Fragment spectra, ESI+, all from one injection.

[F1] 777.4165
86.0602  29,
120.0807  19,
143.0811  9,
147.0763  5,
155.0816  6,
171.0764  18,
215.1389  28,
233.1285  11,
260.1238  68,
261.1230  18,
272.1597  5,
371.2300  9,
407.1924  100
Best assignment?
Small ions: 171.0764 C7H11N2O3+, 155.0816 C7H11N2O2+, 147.0763 C5H11N2O3+, 143.0811 C6H11N2O2+, 120.0807 C8H10N+, 86.0602 C4H8NO+. Possible markers: 120.0807 (phenylalanine immonium). Elutes at 96 s.

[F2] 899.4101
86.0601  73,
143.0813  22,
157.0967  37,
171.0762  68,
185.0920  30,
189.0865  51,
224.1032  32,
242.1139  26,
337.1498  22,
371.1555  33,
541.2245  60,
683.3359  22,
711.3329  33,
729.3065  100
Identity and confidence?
Small ions: 171.0762 C7H11N2O3+, 143.0813 C6H11N2O2+, 86.0601 C4H8NO+. Elutes at 100 s.

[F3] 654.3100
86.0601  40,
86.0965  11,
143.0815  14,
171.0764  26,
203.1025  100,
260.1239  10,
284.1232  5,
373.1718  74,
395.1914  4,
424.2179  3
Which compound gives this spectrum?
Small ions: 171.0764 C7H11N2O3+, 143.0815 C6H11N2O2+, 86.0965 C5H12N+, 86.0601 C4H8NO+. Elutes at 105 s.

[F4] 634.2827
86.0601  44 [C4H8NO+],
120.0808  15 [C8H10N+],
143.0815  15 [C6H11N2O2+],
171.0764  62 [C7H11N2O3+],
177.1023  9 [C10H13N2O+],
188.1032  22 [C7H14N3O3+],
189.0869  100 [C7H13N2O4+],
214.1188  9 [C9H16N3O3+],
242.1134  45 [C10H16N3O4+],
260.1238  10 [C10H18N3O5+],
299.1346  9,
418.2088  28,
430.1935  37 [C17H28N5O8+],
446.2032  30
What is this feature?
Ion C28H40N7O10+, likely [M+H]+ of C28H39N7O10; structure open. A better scan would help confirm this. (p = 0.86). Elutes at 105 s.

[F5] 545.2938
86.0601  27 [C4H8NO+],
86.0965  9 [C5H12N+],
129.1023  7 [C6H13N2O+],
143.0814  20 [C6H11N2O2+],
143.1177  9 [C7H15N2O+],
171.0764  100 [C7H11N2O3+],
188.1030  9 [C7H14N3O3+],
205.1186  9 [C8H17N2O4+],
242.1501  15 [C11H20N3O3+],
270.1447  41 [C12H20N3O4+],
327.1671  5 [C14H23N4O5+],
375.1876  71 [C15H27N4O7+ (loss of C8H14N2O2)],
412.2551  10,
440.2500  12 [C20H34N5O6+ (loss of C3H7NO3)]
What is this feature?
Best ion formula, uncertain: C23H41N6O9+. Another ion of the same compound would help confirm this. (p = 0.51). Elutes at 114 s.

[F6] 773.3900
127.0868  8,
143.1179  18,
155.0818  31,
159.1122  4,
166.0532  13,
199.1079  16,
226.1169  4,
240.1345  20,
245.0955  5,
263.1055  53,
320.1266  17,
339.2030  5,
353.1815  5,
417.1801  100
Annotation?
Small ions: 155.0818 C7H11N2O2+, 143.1179 C7H15N2O+, 127.0868 C6H11N2O+. Elutes at 121 s.

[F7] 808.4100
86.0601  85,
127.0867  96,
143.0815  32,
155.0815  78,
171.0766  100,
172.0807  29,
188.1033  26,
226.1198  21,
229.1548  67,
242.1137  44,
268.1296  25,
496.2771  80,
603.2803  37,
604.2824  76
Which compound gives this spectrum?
Small ions: 171.0766 C7H11N2O3+, 155.0815 C7H11N2O2+, 143.0815 C6H11N2O2+, 127.0867 C6H11N2O+, 86.0601 C4H8NO+. Elutes at 125 s.

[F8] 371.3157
101.0596  66 [C5H9O2+],
111.0440  75 [C6H7O2+],
129.0545  96 [C6H9O3+],
147.0651  100 [C6H11O4+]
What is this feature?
[M+H]+ of C22H42O4, probably Di(2-ethylhexyl) adipate, CCCCC(CC)COC(=O)CCCCC(=O)OCC(CC)CCCC. Likely class: Fatty Acyls. (p = 0.71). Elutes at 357 s.
Chance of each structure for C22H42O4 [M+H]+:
Di(2-ethylhexyl) adipate, CCCCC(CC)COC(=O)CCCCC(=O)OCC(CC)CCCC 71%
bis(2,2,4-trimethylpentyl) hexanedioate, CC(C)CC(C)(C)COC(=O)CCCCC(=O)OCC(C)(C)CC(C)C 5%
Dioctyl adipate, CCCCCCCCOC(=O)CCCCC(=O)OCCCCCCCC 4%
not listed 20%

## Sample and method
Sample origin: Pseudomonas sp. 1606
MS platform: Q Exactive
Preparation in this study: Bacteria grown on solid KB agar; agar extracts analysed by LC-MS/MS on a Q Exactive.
Time: 48 h
Dataset: Pseud Bac interaction
